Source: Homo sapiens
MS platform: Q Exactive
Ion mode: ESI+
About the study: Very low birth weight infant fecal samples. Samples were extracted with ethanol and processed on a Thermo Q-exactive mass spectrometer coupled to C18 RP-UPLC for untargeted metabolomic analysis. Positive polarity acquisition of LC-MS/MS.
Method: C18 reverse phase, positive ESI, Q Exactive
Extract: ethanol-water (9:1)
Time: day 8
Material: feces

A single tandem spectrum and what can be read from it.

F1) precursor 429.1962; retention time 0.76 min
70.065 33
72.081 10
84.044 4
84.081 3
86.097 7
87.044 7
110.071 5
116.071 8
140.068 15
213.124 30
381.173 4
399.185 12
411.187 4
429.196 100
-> Losses from the precursor: H2O to 411.187, CH2O to 399.185. Fragments with one fitting formula: 116.071 C5H10NO2+, 87.044 C4H7O2+, 86.097 C5H12N+, 84.081 C5H10N+, 84.044 C4H6NO+, 72.081 C4H10N+, 70.065 C4H8N+. Possible markers: 86.097 (leucine or isoleucine immonium), 70.065 (proline immonium). Tentative formulas, best first: C22H29N4O3S+ (94% of fragment height).
